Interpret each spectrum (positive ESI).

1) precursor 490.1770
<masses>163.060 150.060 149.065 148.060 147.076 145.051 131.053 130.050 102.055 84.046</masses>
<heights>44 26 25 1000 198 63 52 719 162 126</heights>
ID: Probably not a sample metabolite as such: magnesium adduct ion, MgC17H30N4O11+. (p = 0.56). RT = 19 s

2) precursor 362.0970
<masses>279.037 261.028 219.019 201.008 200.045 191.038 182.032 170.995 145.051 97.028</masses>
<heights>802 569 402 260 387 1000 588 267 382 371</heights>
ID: Precursor loses C6H10O5 to 200.045. Formula: undetermined. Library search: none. RT = 22 s

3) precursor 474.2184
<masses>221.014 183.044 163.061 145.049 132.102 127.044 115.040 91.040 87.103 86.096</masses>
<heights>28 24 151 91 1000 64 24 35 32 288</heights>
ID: Low-mass fragments fit 132.102 C6H14NO2+, 86.096 C5H12N+. Formula: undetermined. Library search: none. RT = 23 s

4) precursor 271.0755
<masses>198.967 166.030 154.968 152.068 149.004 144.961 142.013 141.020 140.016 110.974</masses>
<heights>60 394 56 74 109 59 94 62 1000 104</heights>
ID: Likely formula C11H14N2O4S ([M+H]+, ion C11H15N2O4S+). This scan alone may not settle the call. (p = 0.88). RT = 31 s.
Annotated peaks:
- 140.016 = C6H6NOS+
- 142.013 = C5H4NO4+
Structure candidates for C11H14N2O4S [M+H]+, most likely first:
- 3-(Cystein-S-yl)paracetamol, CC(=O)Nc1ccc(O)c(SCC(N)C(=O)O)c1 (0.34)
- O=C(O)C1COCCN1C(=O)CCc1cscn1 (0.05)
- O=C(O)C1CN(C(=O)CCc2cscn2)CCO1 (0.03)
- something else (0.58)

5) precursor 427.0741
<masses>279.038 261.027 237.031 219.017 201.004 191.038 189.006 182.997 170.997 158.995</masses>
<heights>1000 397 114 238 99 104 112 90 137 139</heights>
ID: Tentative formulas, best first: C16H19N4O6S2+ (93% of fragment height). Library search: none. RT = 34 s

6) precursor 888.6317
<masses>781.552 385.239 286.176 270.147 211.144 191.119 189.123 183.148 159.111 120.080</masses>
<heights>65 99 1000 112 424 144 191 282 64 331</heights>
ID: Low-mass fragments fit 120.080 C8H10N+. Formula: undetermined. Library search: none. RT = 216 s

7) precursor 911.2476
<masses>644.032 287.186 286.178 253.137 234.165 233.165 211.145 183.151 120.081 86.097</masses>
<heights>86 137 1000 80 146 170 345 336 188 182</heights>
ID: Low-mass fragments fit 120.081 C8H10N+, 86.097 C5H12N+. Formula: undetermined. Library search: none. RT = 223 s

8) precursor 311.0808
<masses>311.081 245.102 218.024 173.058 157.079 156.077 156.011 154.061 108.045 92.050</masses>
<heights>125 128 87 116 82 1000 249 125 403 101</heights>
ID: Likely Sulfadimethoxine, COc1cc(NS(=O)(=O)c2ccc(N)cc2)nc(OC)n1 (C12H14N4O4S, [M+H]+). Likely class: Benzene and substituted derivatives. (p = 0.78). RT = 232 s.
Annotated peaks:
- 92.050 = C6H6N+
- 108.045 = C6H6NO+
- 154.061 = C6H8N3O2+
- 156.011 = C6H6NO2S+
- 156.077 = C6H10N3O2+
- 173.058 = C9H7N3O+•
- 245.102 = C12H13N4O2+ (H2O2S lost)
- 311.081 = C12H15N4O4S+ precursor
Structure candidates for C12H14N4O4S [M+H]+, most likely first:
- Sulfadimethoxine, COc1cc(NS(=O)(=O)c2ccc(N)cc2)nc(OC)n1 (0.78)
- sulphamoprine, COc1cc(OC)nc(NS(=O)(=O)c2ccc(N)cc2)n1 (0.09)
- Sulfadoxine, COc1ncnc(NS(=O)(=O)c2ccc(N)cc2)c1OC (0.05)
- something else (0.08)

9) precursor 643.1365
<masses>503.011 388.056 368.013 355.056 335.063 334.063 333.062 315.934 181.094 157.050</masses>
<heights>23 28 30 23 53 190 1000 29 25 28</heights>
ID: Tentative composition C24H28N8NaO8S2+. (p = 0.79). RT = 233 s

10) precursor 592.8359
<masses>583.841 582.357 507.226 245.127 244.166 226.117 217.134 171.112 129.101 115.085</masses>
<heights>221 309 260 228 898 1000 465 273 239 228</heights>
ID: Formula: undetermined. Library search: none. RT = 239 s

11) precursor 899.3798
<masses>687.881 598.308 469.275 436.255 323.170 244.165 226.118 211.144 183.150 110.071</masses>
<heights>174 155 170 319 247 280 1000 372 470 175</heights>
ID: Formula: undetermined. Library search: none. RT = 301 s

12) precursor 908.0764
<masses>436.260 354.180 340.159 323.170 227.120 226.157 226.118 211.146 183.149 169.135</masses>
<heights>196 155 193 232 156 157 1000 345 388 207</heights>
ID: Formula: undetermined. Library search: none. RT = 303 s

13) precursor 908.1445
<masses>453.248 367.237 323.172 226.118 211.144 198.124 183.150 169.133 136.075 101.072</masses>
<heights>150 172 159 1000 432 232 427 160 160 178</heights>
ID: Low-mass fragments fit 101.072 C4H9N2O+. Formula: undetermined. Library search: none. RT = 304 s

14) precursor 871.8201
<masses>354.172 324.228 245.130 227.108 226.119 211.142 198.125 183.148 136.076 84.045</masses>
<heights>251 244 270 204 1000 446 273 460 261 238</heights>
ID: Low-mass fragments fit 136.076 C8H10NO+, 84.045 C4H6NO+. Formula: undetermined. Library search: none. RT = 305 s

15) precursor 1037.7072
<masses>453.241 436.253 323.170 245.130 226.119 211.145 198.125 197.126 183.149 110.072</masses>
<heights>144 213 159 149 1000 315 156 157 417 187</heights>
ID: Formula: undetermined. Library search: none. RT = 307 s

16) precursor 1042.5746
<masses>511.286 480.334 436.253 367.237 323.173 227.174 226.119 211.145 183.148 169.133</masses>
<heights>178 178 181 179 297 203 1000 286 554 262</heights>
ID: Formula: undetermined. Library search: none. RT = 308 s

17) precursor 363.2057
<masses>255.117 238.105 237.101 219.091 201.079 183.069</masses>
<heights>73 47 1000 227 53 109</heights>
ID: Tentative formulas, best first: C23H27N2O2+ (59% of fragment height). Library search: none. RT = 309 s

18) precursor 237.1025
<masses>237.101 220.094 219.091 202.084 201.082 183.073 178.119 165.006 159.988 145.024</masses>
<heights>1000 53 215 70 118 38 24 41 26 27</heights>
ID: Tentative composition C15H13N2O+. This scan alone may not settle the call. RT = 309 s

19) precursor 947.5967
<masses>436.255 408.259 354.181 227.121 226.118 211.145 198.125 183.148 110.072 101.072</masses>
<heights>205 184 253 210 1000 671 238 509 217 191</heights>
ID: Low-mass fragments fit 101.072 C4H9N2O+. Formula: undetermined. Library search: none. RT = 309 s

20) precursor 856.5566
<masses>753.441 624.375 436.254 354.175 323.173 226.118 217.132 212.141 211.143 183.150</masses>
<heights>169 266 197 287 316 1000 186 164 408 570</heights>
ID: Formula: undetermined. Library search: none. RT = 310 s

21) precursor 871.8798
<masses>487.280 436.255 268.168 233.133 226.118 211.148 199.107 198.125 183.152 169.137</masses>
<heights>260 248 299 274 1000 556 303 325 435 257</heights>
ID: Formula: undetermined. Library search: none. RT = 311 s

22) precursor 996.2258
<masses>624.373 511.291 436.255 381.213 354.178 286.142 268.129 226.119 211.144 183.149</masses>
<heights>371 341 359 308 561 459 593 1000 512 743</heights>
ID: Formula: undetermined. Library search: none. RT = 314 s

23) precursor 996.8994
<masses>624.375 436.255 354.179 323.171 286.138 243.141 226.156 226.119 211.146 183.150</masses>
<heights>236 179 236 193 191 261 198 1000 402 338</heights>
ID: Tentative composition C64H118NO6+. This scan alone may not settle the call. RT = 319 s

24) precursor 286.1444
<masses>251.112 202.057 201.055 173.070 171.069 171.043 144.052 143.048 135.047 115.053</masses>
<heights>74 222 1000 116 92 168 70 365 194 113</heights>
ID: The ion is C17H20NO3+. Likely class: Benzodioxoles. This scan alone may not settle the call. (p = 0.98). RT = 332 s.
Annotated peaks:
- 143.048 = C10H7O+
- 171.043 = C11H7O2+
- 201.055 = C12H9O3+ (C5H11N lost)

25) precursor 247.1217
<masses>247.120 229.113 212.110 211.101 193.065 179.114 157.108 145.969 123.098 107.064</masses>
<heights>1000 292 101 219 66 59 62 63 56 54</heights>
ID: Precursor loses 2 H2O to 211.101. Low-mass fragments fit 157.108 C6H13N4O+. Formula: undetermined. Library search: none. RT = 367 s

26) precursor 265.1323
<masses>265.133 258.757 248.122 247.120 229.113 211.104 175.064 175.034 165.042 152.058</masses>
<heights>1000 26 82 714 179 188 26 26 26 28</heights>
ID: Tentative composition C17H17N2O+. This scan alone may not settle the call. RT = 368 s

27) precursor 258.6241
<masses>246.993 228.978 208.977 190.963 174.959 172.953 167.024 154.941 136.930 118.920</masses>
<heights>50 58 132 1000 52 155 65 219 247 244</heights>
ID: Likely inorganic or metal-containing ion. (p = 0.80). RT = 371 s

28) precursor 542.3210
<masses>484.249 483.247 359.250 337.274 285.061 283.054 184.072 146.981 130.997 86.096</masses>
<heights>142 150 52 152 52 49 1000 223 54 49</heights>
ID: Tentative composition C26H50NNaO7P+. Likely class: Glycerophospholipids. (p = 0.87). RT = 375 s.
Annotated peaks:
- 86.096 = C5H12N+
- 184.072 = C9H12O4+•
- 337.274 = C21H37O3+
- 483.247 = C23H41NaO7P+ (C3H9N lost)

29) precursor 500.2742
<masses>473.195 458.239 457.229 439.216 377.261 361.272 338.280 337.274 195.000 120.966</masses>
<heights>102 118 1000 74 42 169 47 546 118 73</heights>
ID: The ion is C23H44NNaO7P+. RT = 377 s

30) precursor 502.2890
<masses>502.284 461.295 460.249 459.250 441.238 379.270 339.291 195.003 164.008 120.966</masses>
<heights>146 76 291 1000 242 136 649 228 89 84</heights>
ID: Probably LPE 18:1, C23H46NO7P, as [M+Na]+. (p = 0.76). RT = 400 s.
Annotated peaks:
- 164.008 = C2H8NNaO4P+
- 195.003 = C3H9NaO6P+
- 339.291 = C21H39O3+
- 441.238 = C21H39NaO6P+ (C2H7NO lost)
- 459.250 = C21H41NaO7P+ (C2H5N lost)

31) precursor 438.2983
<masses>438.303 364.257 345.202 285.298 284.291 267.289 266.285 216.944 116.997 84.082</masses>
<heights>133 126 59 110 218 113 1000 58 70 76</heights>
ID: A weak lead: LPE O-16:1, C21H44NO6P, [M+H]+. This scan alone may not settle the call. (p = 0.57). RT = 400 s.
Annotated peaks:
- 266.285 = C18H36N+
- 438.303 = C21H45NO6P+ precursor

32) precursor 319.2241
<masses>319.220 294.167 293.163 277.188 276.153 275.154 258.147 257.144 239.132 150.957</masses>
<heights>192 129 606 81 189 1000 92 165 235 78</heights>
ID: The ion is C18H32NaO3+. Another ion of the same compound would help confirm this. Some main peaks are unassigned, so the spectrum may be mixed. RT = 418 s

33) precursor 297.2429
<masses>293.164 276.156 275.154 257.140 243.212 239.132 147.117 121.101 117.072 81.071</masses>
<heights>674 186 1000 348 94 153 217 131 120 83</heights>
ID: Tentative composition C18H33O3+. Some main peaks are unassigned, so the spectrum may be mixed. RT = 419 s

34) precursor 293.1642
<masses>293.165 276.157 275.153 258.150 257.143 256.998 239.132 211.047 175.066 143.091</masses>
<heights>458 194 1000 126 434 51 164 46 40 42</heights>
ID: Precursor loses H2O to 275.153, 2 H2O to 257.143, 3 H2O to 239.132. Formula: undetermined. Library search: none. RT = 422 s

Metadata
Species: Homo sapiens
Instrument: maXis
Clinical group: healthy
Extract: methanol-water (4:1)
Method: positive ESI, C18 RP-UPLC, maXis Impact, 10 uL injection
Material: breast milk
Accession: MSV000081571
